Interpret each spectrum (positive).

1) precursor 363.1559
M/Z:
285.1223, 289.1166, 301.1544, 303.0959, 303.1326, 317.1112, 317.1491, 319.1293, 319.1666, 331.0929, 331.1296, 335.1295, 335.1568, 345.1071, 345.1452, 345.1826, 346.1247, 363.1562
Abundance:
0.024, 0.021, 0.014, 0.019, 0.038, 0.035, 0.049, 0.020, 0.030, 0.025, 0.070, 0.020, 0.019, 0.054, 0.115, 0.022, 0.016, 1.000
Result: Ion formula probably C19H19N6O2+. This ion alone may not settle the call. RT 175 s.

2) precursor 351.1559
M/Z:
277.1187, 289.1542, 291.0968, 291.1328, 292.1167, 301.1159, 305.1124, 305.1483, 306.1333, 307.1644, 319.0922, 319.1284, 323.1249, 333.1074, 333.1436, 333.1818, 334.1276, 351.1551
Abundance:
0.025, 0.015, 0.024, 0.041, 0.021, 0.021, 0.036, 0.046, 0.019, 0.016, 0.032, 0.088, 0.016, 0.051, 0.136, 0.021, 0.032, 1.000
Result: Ion formula probably C17H23N2O6+. RT 176 s.
Peak assignments: m/z 289.1542 C16H21N2O3+ loss of CH2O3; m/z 291.0968 C14H15N2O5+ loss of C3H8O; m/z 291.1328 C15H19N2O4+ loss of C2H4O2; m/z 292.1167 C15H18NO5+ loss of C2H5NO; m/z 305.1124 C15H17N2O5+ loss of C2H6O; m/z 305.1483 C16H21N2O4+ loss of CH2O2; m/z 306.1333 C16H20NO5+ loss of CH3NO; m/z 307.1644 C16H23N2O4+ loss of CO2; m/z 319.1284 C16H19N2O5+ loss of CH4O; m/z 333.1436 C17H21N2O5+ loss of H2O; m/z 334.1276 C17H20NO6+ loss of NH3; m/z 351.1551 precursor

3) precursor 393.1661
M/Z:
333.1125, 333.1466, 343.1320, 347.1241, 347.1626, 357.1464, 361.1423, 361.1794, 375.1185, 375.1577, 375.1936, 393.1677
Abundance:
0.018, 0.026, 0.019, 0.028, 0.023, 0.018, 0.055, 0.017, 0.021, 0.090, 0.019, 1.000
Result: Ion formula probably C22H26NaO5+. This scan alone may not settle the call. RT 180 s.

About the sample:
Source given for the study: environmental samples
Acquired on: Q Exactive
Study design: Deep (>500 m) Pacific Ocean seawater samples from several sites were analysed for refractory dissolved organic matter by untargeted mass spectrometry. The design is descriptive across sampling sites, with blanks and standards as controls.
Sample: setting: Eastern Tropical North Pacific, deep water (>500 m); material: deep seawater dissolved organic matter
Study: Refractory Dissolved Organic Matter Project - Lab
